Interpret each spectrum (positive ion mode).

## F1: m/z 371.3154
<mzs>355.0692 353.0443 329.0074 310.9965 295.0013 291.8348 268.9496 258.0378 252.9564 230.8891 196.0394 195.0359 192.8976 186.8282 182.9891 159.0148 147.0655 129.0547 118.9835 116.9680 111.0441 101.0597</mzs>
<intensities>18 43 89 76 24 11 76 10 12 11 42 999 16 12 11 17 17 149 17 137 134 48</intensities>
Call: Ion formula C22H43O4+; adduct and structure open. Much of the strong signal is not assigned to this ion. Eluted at 2.3 min.

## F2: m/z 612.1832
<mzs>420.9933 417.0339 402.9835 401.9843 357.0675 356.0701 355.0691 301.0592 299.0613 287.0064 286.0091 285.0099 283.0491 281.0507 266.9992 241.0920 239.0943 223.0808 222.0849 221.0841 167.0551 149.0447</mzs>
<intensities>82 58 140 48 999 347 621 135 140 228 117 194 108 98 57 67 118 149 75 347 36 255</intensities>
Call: Reads as siloxane background ion. This scan alone may not settle the call. Confidence 0.93. Eluted at 1.9 min.

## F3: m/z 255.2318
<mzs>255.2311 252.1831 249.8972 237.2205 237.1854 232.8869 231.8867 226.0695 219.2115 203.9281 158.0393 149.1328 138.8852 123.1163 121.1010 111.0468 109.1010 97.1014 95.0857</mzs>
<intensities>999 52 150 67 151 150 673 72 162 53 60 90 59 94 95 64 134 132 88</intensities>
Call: Ion formula probably C16H31O2+. This spectrum alone may not be enough to confirm it. Eluted at 2.4 min.

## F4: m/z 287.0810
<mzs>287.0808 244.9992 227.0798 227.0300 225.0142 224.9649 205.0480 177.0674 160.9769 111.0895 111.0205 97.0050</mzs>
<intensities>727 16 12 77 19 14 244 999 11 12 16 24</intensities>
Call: Formula candidates: C9H21O6P2+ (50% of fragment height). Eluted at 0.8 min.

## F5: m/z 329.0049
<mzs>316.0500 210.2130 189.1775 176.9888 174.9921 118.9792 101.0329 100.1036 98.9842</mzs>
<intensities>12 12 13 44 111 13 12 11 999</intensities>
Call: Ion formula probably C9H19Cl3O4P+. What was isolated is the M+2 isotope of that ion. Confidence 0.75. Eluted at 2.1 min.

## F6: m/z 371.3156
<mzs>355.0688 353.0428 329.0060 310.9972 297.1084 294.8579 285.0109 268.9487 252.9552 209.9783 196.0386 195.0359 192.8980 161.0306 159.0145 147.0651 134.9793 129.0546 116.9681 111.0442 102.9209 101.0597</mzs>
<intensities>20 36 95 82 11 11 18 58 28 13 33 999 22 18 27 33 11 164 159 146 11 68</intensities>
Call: Ion formula C22H43O4+; adduct and structure open. Much of the strong signal is not assigned to this ion. Eluted at 1.3 min.

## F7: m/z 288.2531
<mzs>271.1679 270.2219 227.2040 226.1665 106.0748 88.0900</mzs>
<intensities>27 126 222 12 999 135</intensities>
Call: Ion formula probably C16H34NO3+. This scan alone may not settle the call. Much of the strong signal is not assigned to this ion. Eluted at 3.2 min.

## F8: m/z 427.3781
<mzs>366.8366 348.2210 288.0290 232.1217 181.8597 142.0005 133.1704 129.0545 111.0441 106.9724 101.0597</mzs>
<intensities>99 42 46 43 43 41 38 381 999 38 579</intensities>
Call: Likely formula C26H50O4 ([M+H]+, ion C26H51O4+). Class: Fatty Acyls. Confidence 0.98. Eluted at 0.7 min.
Fragment ions: 129.0545: C6H9O3+ | 111.0441: C6H7O2+ | 101.0597: C5H9O2+
Structure candidates for C26H50O4 [M+H]+, most likely first: bis(8-methylnonyl) hexanedioate, CC(C)CCCCCCCOC(=O)CCCCC(=O)OCCCCCCCC(C)C (0.21) | didecyl hexanedioate, CCCCCCCCCCOC(=O)CCCCC(=O)OCCCCCCCCCC (0.08) | bis(5-methyl-2-propan-2-ylhexyl) hexanedioate, CC(C)CCC(COC(=O)CCCCC(=O)OCC(CCC(C)C)C(C)C)C(C)C (0.03) | not listed (0.68)

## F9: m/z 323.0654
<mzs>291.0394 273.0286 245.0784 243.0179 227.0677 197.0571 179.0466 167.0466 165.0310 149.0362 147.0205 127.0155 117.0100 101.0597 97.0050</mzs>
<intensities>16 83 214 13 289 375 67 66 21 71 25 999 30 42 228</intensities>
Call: Ion formula probably C8H21O9P2+. Confidence 0.63. Eluted at 3.2 min.
Fragment ions: 273.0286: C7H15O7P2+ (CH6O2 lost) | 227.0677: C7H16O6P+ (CH5O3P lost) | 197.0571: C6H14O5P+ | 179.0466: C6H12O4P+ | 167.0466: C5H12O4P+ | 149.0362: C5H10O3P+ | 127.0155: C2H8O4P+ | 101.0597: C5H9O2+ | 97.0050: CH6O3P+

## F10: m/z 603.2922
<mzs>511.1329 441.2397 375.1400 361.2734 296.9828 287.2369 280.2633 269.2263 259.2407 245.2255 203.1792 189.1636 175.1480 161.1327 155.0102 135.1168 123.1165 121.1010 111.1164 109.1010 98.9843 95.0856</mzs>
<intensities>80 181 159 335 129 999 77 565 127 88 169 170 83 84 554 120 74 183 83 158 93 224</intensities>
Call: Ion formula probably C29H48O11P+. Confidence 0.69. Eluted at 3.1 min.
Fragment ions: 441.2397: C23H38O6P+ | 375.1400: C13H28O10P+ | 361.2734: C23H37O3+ | 287.2369: C20H31O+ | 269.2263: C20H29+ | 245.2255: C18H29+ | 203.1792: C15H23+ | 189.1636: C14H21+ | 175.1480: C13H19+ | 161.1327: C12H17+ | 155.0102: C3H8O5P+ | 135.1168: C10H15+ | 123.1165: C9H15+ | 121.1010: C9H13+ | 111.1164: C8H15+ | 109.1010: C8H13+ | 98.9843: H4O4P+ | 95.0856: C7H11+

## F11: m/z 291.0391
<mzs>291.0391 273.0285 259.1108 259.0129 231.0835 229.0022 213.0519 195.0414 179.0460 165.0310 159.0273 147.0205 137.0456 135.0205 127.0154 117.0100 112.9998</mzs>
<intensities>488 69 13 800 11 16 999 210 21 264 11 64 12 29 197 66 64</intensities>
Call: Reads as metal adduct ion. Confidence 0.50. Eluted at 3.3 min.

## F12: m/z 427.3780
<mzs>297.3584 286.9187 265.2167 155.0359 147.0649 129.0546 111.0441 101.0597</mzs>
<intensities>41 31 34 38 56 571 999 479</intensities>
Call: Likely formula C26H50O4 ([M+H]+, ion C26H51O4+). Class: Fatty Acyls. Confidence 0.99. Eluted at 1.7 min.
Fragment ions: 147.0649: C6H11O4+ | 129.0546: C6H9O3+ | 111.0441: C6H7O2+ | 101.0597: C5H9O2+
Structure candidates for C26H50O4 [M+H]+, most likely first: bis(8-methylnonyl) hexanedioate, CC(C)CCCCCCCOC(=O)CCCCC(=O)OCCCCCCCC(C)C (0.21) | didecyl hexanedioate, CCCCCCCCCCOC(=O)CCCCC(=O)OCCCCCCCCCC (0.08) | bis(5-methyl-2-propan-2-ylhexyl) hexanedioate, CC(C)CCC(COC(=O)CCCCC(=O)OCC(CCC(C)C)C(C)C)C(C)C (0.03) | not listed (0.68)

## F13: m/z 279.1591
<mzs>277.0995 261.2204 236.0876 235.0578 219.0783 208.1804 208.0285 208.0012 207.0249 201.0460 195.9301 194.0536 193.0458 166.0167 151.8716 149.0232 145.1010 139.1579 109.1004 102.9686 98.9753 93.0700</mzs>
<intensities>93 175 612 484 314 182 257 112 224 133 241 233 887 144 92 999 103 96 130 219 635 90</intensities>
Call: Ion formula probably C16H23O4+. This scan alone may not settle the call. Eluted at 0.6 min.

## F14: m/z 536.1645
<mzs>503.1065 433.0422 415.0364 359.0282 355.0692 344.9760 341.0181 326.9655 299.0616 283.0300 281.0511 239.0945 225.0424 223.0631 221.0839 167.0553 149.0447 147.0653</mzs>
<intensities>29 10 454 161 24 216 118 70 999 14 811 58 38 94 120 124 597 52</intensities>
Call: Fragments with one fitting formula: 149.0447 C5H9O5+, 147.0653 C6H11O4+. Eluted at 2.2 min.

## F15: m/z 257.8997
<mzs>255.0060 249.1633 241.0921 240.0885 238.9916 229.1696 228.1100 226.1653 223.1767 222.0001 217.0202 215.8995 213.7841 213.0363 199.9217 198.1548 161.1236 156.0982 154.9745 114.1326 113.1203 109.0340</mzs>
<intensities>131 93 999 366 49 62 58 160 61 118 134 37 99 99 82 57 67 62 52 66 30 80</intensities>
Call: Reads as inorganic or metal-containing ion. This scan alone may not settle the call. Confidence 0.78. Eluted at 1.0 min.

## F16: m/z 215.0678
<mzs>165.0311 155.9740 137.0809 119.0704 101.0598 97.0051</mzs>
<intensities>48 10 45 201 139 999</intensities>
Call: Ion formula probably C6H16O6P+. Class: Organic phosphonic acids and derivatives. Confidence 0.68. Eluted at 3.1 min.
Fragment ions: 165.0311: C5H10O4P+ (CH6O2 lost) | 119.0704: C5H11O3+ (CH5O3P lost) | 101.0598: C5H9O2+ | 97.0051: CH6O3P+

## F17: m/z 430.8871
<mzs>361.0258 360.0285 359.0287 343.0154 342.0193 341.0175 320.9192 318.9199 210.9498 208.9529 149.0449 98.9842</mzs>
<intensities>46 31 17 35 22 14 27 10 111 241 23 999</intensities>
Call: Reads as inorganic or metal-containing ion. Confidence 0.80. Eluted at 0.1 min.

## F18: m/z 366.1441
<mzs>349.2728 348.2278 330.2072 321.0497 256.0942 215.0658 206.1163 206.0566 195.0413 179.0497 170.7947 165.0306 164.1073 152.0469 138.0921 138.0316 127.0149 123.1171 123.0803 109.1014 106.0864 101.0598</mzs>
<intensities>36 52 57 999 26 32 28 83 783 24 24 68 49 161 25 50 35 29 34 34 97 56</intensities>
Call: Fragments with one fitting formula: 106.0864 C4H12NO2+, 101.0598 C5H9O2+. Eluted at 3.2 min.

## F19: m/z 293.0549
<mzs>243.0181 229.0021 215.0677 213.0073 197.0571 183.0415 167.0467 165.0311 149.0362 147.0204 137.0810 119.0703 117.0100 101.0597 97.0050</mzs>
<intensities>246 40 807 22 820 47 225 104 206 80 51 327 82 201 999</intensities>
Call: Fragments with one fitting formula: 137.0810 C5H13O4+, 119.0703 C5H11O3+, 101.0597 C5H9O2+. Formula candidates: C7H19O8P2+ (100% of fragment height). Eluted at 3.0 min.

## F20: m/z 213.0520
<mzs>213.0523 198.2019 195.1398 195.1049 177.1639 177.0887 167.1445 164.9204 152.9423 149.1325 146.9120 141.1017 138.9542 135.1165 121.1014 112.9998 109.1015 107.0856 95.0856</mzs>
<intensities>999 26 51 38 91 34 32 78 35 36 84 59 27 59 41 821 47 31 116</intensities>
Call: Unassigned. Eluted at 3.3 min.

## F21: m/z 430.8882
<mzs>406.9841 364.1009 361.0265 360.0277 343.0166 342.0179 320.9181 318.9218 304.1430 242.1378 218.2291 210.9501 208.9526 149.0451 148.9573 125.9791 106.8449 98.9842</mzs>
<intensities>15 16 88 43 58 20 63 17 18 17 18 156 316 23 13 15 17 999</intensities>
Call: Reads as inorganic or metal-containing ion. Confidence 0.80. Eluted at 2.5 min.

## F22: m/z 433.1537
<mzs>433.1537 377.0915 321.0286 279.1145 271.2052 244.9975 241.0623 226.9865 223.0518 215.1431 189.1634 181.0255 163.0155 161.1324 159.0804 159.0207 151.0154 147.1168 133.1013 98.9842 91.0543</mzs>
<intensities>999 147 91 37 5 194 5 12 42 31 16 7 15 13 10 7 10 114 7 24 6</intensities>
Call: Mass differences fit C4H8 to 377.0915. Fragments with one fitting formula: 161.1324 C12H17+, 147.1168 C11H15+. Formula candidates: C19H31O7P2+ (98% of fragment height). Eluted at 2.9 min.

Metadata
Sample origin: Mus musculus
MS platform: LTQ Orbitrap Velos Pro
Material: lung
Time: 1 days
Method: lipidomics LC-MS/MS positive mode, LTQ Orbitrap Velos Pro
Treatment: mock inoculation (PBS)
Project: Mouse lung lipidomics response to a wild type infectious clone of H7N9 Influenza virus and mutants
Tags: omics, lipidomics, H7N9
